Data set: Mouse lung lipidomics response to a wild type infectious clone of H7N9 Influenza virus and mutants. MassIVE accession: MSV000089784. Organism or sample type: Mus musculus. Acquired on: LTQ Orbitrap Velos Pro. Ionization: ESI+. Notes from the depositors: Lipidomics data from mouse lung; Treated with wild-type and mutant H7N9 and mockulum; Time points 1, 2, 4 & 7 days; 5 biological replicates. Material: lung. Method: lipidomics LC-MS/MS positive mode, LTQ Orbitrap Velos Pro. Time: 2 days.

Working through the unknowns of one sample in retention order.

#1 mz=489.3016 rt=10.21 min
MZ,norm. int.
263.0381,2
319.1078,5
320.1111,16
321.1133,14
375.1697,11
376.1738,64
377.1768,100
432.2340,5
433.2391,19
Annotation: Tentative composition C29H44O4P+. The selected precursor is its M+2 isotope peak.

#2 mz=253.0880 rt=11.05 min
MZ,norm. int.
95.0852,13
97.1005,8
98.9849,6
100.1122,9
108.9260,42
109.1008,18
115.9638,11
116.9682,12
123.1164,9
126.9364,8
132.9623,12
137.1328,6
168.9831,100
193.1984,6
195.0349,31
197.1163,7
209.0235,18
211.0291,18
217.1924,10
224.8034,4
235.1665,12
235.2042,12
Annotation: Fragments with one fitting formula: 123.1164 C9H15+, 109.1008 C8H13+, 97.1005 C7H13+, 95.0852 C7H11+.

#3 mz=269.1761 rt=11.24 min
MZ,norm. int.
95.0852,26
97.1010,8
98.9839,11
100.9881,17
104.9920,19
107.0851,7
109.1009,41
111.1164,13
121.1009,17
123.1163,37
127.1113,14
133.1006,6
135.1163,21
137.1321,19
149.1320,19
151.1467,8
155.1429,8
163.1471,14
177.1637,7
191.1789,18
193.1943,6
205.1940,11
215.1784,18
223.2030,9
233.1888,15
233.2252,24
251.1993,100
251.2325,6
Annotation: Fragments with one fitting formula: 163.1471 C12H19+, 155.1429 C10H19O+, 151.1467 C11H19+, 149.1320 C11H17+, 137.1321 C10H17+, 135.1163 C10H15+, 133.1006 C10H13+, 123.1163 C9H15+, 121.1009 C9H13+, 111.1164 C8H15+, 109.1009 C8H13+, 107.0851 C8H11+, 97.1010 C7H13+, 95.0852 C7H11+.

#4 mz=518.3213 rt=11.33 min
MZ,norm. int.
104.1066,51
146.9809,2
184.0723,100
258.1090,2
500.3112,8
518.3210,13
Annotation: Likely formula C26H48NO7P ([M+H]+, ion C26H49NO7P+). Class: Glycerophospholipids. Confidence 0.89.
Peak assignments: 104.1066 C5H14NO+ | 184.0723 C5H15NO4P+ | 500.3112 C26H47NO6P+ (loss of H2O) | 518.3210 C26H49NO7P+ precursor

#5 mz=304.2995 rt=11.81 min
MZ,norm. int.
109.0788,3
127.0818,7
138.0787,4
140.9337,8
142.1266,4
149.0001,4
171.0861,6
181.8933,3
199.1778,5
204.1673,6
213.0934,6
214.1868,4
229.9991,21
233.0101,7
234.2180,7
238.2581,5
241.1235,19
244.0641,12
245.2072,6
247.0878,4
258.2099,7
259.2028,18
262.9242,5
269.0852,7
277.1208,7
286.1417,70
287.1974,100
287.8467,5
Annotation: Composition C21H38N+; not identified further. This scan alone may not settle the call. Much of the strong signal is not assigned to this ion.

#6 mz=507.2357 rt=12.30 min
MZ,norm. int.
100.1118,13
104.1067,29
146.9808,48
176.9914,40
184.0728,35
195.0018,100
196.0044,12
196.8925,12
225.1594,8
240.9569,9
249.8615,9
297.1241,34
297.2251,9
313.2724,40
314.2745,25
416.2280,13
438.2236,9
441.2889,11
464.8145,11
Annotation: Fragments with one fitting formula: 104.1067 C5H14NO+, 100.1118 C6H14N+. Often a marker: 104.1067 (choline); isomers are possible.

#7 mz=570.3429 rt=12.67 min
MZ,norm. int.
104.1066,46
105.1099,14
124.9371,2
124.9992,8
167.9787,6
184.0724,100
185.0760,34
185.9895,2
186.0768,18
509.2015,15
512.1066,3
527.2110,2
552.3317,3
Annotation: A weak lead: LPC 22:6, C30H50NO7P, [M+H]+. The selected precursor is its M+2 isotope peak. Confidence 0.66.

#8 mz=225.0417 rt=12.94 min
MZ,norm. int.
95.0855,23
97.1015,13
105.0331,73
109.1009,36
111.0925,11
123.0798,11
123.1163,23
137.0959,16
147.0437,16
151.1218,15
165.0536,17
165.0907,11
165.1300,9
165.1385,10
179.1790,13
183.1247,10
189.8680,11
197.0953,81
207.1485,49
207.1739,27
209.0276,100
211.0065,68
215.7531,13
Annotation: No annotation.

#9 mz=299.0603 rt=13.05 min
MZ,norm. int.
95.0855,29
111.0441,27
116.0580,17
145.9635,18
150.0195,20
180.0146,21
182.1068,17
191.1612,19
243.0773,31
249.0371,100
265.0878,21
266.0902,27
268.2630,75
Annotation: Fragments with one fitting formula: 111.0441 C6H7O2+, 95.0855 C7H11+.

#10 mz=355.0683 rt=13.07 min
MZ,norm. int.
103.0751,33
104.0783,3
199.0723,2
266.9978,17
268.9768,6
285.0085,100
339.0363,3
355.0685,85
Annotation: Likely siloxane background ion. Confidence 0.95.

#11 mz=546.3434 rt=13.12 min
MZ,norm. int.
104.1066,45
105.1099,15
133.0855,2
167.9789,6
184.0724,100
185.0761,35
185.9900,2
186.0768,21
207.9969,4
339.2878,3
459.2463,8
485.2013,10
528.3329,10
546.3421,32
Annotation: Losses from the precursor: H2O to 528.3329. Fragments with one fitting formula: 104.1066 C5H14NO+. Often a marker: 104.1066 (choline); isomers are possible.

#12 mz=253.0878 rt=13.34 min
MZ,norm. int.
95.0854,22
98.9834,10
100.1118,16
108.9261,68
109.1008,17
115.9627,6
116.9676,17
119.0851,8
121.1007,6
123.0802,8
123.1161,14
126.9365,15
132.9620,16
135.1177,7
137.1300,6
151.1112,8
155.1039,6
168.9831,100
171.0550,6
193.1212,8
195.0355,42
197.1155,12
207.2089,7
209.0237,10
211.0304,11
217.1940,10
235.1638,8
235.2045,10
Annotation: Fragments with one fitting formula: 123.1161 C9H15+, 123.0802 C8H11O+, 121.1007 C9H13+, 119.0851 C9H11+, 109.1008 C8H13+, 95.0854 C7H11+.

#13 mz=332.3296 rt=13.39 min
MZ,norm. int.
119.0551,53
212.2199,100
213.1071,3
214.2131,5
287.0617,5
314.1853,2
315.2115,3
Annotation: Composition C23H42N+; not identified further. This scan alone may not settle the call. Much of the strong signal is not assigned to this ion.

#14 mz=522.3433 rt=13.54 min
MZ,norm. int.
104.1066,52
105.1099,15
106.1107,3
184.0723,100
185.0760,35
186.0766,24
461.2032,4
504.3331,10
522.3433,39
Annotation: Likely the lipid LPC 18:2 (C26H50NO7P, [M+H]+). The selected precursor is its M+2 isotope peak. Confidence 0.75.

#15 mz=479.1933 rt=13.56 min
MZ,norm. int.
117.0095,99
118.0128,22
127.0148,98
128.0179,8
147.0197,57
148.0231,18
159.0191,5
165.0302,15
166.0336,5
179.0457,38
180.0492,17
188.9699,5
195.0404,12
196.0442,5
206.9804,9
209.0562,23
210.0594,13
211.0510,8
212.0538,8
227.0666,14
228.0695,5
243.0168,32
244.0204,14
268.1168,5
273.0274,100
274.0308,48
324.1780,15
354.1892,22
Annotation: Likely formula C21H36O8P2 ([M+H]+, ion C21H37O8P2+). Confidence 0.77.
Peak assignments: 127.0148 C2H8O4P+ | 147.0197 C5H8O3P+ | 159.0191 C6H8O3P+ | 165.0302 C5H10O4P+ | 179.0457 C6H12O4P+ | 188.9699 C2H7O6P2+ | 195.0404 C6H12O5P+ | 206.9804 C2H9O7P2+ | 209.0562 C7H14O5P+ | 211.0510 C10H12O3P+ | 243.0168 C6H13O6P2+ | 273.0274 C7H15O7P2+
Possible structures for C21H36O8P2 [M+H]+ (probability): COP(=O)(OC)OCC1(CO)COP(Oc2ccc(C(C)(C)C)cc2C(C)(C)C)OC1 (in silico): 13% | something else: 87%
